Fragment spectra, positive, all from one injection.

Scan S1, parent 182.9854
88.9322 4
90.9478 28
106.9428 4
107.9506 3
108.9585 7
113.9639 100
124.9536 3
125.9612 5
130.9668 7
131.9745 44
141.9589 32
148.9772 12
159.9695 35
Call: Reads as inorganic or metal-containing ion. Retention 0.5 min.

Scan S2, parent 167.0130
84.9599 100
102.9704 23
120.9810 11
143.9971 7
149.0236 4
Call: Reads as inorganic or metal-containing ion. Retention 0.5 min.

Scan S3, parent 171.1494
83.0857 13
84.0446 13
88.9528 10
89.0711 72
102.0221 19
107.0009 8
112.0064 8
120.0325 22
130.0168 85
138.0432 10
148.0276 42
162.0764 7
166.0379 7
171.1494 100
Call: The ion is C9H19N2O+. A better scan would help confirm this. Retention 0.5 min.

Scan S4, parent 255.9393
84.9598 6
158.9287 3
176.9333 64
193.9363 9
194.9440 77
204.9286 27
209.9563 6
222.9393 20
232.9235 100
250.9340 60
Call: Reads as inorganic or metal-containing ion. Retention 0.6 min.

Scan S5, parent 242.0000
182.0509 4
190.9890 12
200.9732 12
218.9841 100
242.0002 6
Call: Reads as inorganic or metal-containing ion. Retention 0.6 min.

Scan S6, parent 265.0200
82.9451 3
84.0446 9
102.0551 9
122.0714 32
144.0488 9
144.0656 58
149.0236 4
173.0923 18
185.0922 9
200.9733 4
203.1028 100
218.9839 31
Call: Reads as inorganic or metal-containing ion. A better scan would help confirm this. Retention 0.6 min.

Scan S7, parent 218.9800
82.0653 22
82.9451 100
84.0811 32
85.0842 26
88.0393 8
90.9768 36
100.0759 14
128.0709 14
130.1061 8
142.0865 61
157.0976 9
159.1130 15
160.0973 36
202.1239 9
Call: Reads as inorganic or metal-containing ion. A better scan would help confirm this. Retention 0.6 min.

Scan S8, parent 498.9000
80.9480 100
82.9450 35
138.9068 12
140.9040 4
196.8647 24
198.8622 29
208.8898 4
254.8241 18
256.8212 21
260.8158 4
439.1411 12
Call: Reads as inorganic or metal-containing ion. Retention 0.6 min.

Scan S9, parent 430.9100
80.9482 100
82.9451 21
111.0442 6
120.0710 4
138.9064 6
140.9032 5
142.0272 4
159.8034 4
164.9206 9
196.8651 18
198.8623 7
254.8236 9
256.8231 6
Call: Reads as inorganic or metal-containing ion. Retention 0.6 min.

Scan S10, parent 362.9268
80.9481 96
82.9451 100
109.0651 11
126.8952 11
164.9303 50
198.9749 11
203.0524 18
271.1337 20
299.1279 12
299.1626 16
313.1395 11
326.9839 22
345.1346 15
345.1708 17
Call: Reads as inorganic or metal-containing ion. A better scan would help confirm this. Retention 0.6 min.

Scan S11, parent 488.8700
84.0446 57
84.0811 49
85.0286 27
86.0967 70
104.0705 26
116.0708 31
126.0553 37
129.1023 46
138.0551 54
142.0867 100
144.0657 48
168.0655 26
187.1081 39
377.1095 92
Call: By mass alone: 168.0655 C8H10NO3+, 144.0657 C6H10NO3+, 142.0867 C7H12NO2+, 138.0551 C7H8NO2+, 129.1023 C6H13N2O+, 126.0553 C6H8NO2+, 116.0708 C5H10NO2+, 104.0705 C4H10NO2+, 86.0967 C5H12N+, 85.0286 C4H5O2+, 84.0811 C5H10N+, 84.0446 C4H6NO+. No formula scored well. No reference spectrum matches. Retention 0.6 min.

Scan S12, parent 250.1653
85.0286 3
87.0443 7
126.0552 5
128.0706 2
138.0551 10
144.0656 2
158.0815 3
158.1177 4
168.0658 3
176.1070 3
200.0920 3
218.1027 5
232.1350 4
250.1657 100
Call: Ion formula probably C11H24NO5+. Another ion of the same compound would help confirm this. Retention 0.6 min.

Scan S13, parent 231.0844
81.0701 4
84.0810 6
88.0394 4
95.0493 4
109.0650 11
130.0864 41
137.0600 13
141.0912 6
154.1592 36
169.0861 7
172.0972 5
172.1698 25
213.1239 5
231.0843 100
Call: By mass alone: 95.0493 C6H7O+, 88.0394 C3H6NO2+, 84.0810 C5H10N+, 81.0701 C6H9+. No formula scored well. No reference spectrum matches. Retention 0.6 min.

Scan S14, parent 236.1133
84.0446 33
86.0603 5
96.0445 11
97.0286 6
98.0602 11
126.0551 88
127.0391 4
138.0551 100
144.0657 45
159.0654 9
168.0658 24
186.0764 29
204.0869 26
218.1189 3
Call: [M+H]+ of C9H17NO6; probably Methyl 2-acetamido-2-deoxy-glucopyranoside, COC1OC(CO)C(O)C(O)C1NC(C)=O or a near isomer. Retention 0.7 min.
Peaks: 204.0869 C8H14NO5+ loss of CH4O; 186.0764 C8H12NO4+ loss of CH6O2; 168.0658 C8H10NO3+ loss of CH8O3; 159.0654 C7H11O4+ loss of C2H7NO2; 144.0657 C6H10NO3+ loss of C3H8O3; 138.0551 C7H8NO2+ loss of C2H10O4; 126.0551 C6H8NO2+; 98.0602 C5H8NO+; 97.0286 C5H5O2+; 96.0445 C5H6NO+; 86.0603 C4H8NO+; 84.0446 C4H6NO+

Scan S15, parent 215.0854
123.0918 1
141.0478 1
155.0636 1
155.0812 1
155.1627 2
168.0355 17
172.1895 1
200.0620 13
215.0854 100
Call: Ranked ion formulas (unconfirmed): C9H15N2O2S+ 0.70. Top candidate: [M+H]+ of C9H14N2O2S. Under C9H15N2O2S+: main product ions: 155.0812 C7H11N2O2+, 155.0636 C7H11N2S+, 141.0478 C6H9N2S+, 123.0918 C7H11N2+. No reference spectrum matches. Retention 0.7 min.

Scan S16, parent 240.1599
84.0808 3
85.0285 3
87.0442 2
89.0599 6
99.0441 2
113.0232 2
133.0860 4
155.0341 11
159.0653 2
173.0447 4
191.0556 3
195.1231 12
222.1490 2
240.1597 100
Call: Ion C13H22NO3+, likely [M+H]+ of C13H21NO3; structure open. Retention 0.7 min.

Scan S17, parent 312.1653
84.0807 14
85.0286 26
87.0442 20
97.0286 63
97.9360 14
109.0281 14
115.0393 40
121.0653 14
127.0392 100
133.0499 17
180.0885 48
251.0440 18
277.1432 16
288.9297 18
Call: By mass alone: 133.0499 C5H9O4+, 109.0281 C6H5O2+, 97.0286 C5H5O2+, 87.0442 C4H7O2+, 85.0286 C4H5O2+, 84.0807 C5H10N+. No formula scored well. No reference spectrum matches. Retention 0.7 min.

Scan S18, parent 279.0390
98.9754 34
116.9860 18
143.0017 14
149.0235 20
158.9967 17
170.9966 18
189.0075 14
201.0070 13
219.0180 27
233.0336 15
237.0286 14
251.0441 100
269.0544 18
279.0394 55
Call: Likely calcium adduct ion: CaC8H15O8+. Retention 0.8 min.

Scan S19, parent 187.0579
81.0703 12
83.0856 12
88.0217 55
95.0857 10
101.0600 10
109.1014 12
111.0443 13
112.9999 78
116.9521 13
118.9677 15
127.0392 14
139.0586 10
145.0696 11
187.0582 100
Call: Ion formula probably C6H12NaO5+. A better scan would help confirm this. Retention 0.8 min.

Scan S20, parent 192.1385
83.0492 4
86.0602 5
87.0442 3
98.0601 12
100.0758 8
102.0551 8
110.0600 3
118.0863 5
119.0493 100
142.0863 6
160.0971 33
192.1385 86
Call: Likely DEET, CCN(CC)C(=O)c1cccc(C)c1 (C12H17NO, [M+H]+). Likely class: Benzene and substituted derivatives. Retention 0.8 min.
Possible structures for C12H17NO [M+H]+ (probability): DEET, CCN(CC)C(=O)c1cccc(C)c1 (0.75); N,N-diethyl-4-methylbenzamide, CCN(CC)C(=O)c1ccc(C)cc1 (0.05); other (0.20)
Peaks: 192.1385 precursor; 119.0493 C8H7O+ (*C(=O)c1cccc(C)c1); 100.0758 C5H10NO+ (*C(=O)N(CC)CC); 98.0601 C5H8NO+ loss of C7H10; 86.0602 C4H8NO+; 83.0492 C5H7O+

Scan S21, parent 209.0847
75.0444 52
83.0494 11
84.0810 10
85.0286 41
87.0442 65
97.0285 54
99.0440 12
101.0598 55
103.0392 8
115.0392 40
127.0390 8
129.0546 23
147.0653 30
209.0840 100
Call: By mass alone: 147.0653 C6H11O4+, 103.0392 C4H7O3+, 101.0598 C5H9O2+, 87.0442 C4H7O2+, 75.0444 C3H7O2+. No formula scored well. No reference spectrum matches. Retention 0.8 min.

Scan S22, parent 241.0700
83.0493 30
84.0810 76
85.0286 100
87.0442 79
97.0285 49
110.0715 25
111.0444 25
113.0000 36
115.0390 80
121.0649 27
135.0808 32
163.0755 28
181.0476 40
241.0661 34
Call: Mass differences fit C2H4O2 to 181.0476. By mass alone: 135.0808 C9H11O+, 121.0649 C8H9O+, 115.0390 C5H7O3+, 111.0444 C6H7O2+, 110.0715 C5H8N3+, 97.0285 C5H5O2+, 87.0442 C4H7O2+, 85.0286 C4H5O2+, 83.0493 C5H7O+. No formula scored well. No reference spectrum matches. Retention 0.8 min.

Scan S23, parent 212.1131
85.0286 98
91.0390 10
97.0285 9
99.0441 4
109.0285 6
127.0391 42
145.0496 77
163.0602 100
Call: [M+NH4]+ of C7H14O6; a weak lead is Methyl beta-galactoside, COC1OC(CO)C(O)C(O)C1O or something close to it. Likely class: Organooxygen compounds. Retention 0.8 min.
Possible structures for C7H14O6 [M+NH4]+ (probability): Methyl beta-galactoside, COC1OC(CO)C(O)C(O)C1O (0.51); 1-(5-hydroxy-4-methoxy-1,3-dioxan-2-yl)ethane-1,2-diol, COC1OC(C(O)CO)OCC1O (0.11); other (0.38)
Peaks: 163.0602 C6H11O5+ loss of CH7NO; 145.0496 C6H9O4+ loss of CH9NO2; 127.0391 C6H7O3+ loss of CH11NO3; 109.0285 C6H5O2+; 97.0285 C5H5O2+; 91.0390 C3H7O3+; 85.0286 C4H5O2+

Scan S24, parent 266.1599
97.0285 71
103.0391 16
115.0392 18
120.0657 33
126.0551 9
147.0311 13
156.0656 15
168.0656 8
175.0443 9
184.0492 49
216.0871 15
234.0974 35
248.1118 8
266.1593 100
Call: Ion formula probably C11H24NO6+. Retention 0.9 min.
Peaks: 266.1593 precursor; 168.0656 C8H10NO3+ loss of C3H14O3; 126.0551 C6H8NO2+; 120.0657 C4H10NO3+; 115.0392 C5H7O3+; 103.0391 C4H7O3+; 97.0285 C5H5O2+

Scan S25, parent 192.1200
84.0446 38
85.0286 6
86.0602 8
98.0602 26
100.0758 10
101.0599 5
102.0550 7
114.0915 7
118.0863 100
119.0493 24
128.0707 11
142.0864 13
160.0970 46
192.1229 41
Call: By mass alone: 118.0863 C5H12NO2+. No formula scored well. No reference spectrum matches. Retention 0.9 min.

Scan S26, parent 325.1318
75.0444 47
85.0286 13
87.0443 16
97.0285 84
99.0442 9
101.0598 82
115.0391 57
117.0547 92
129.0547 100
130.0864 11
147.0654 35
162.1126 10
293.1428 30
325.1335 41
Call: By mass alone: 147.0654 C6H11O4+, 130.0864 C6H12NO2+, 129.0547 C6H9O3+, 117.0547 C5H9O3+, 115.0391 C5H7O3+, 101.0598 C5H9O2+, 99.0442 C5H7O2+, 97.0285 C5H5O2+, 87.0443 C4H7O2+, 85.0286 C4H5O2+, 75.0444 C3H7O2+. Ranked ion formulas (unconfirmed): C15H22N2O4P+ 0.46; C16H22ClN2O3+ 0.14. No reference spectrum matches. Retention 0.9 min.

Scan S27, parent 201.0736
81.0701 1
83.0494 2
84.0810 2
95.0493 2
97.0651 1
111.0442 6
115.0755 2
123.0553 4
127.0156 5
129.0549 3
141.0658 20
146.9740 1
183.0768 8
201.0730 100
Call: The ion is C7H14NaO5+. A better scan would help confirm this. Retention 0.9 min.

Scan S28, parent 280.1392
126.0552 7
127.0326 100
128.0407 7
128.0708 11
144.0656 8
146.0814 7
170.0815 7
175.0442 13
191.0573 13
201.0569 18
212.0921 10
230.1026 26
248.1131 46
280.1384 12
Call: The ion is C11H22NO7+. A better scan would help confirm this. Much of the strong signal is not assigned to this ion. Retention 0.9 min.

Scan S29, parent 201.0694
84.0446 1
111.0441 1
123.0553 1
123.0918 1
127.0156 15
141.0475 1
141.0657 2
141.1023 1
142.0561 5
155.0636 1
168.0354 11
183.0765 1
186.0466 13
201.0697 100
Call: Ion C8H13N2O2S+, likely [M+H]+ of C8H12N2O2S; structure open. A better scan would help confirm this. Retention 1.0 min.
Peaks: 201.0697 precursor; 186.0466 C7H10N2O2S+•; 168.0354 C7H8N2OS+•; 155.0636 C7H11N2S+ loss of CH2O2; 141.1023 C7H13N2O+ loss of COS; 141.0657 C6H9N2O2+ loss of C2H4S; 141.0475 C6H9N2S+ loss of C2H4O2; 123.0918 C7H11N2+ loss of CH2O2S; 123.0553 C6H7N2O+ loss of C2H6OS; 111.0441 C6H7O2+ loss of C2H6N2S

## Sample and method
Source given for the study: environmental samples
Instrument: Q Exactive
Preparation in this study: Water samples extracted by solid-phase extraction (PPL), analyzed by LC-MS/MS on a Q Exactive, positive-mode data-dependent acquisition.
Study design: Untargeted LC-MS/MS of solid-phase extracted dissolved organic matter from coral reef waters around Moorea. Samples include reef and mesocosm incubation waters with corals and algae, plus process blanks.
Setting: coral reef, Moorea
Material: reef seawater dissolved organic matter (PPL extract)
Extract: solid-phase extraction (PPL)
Study: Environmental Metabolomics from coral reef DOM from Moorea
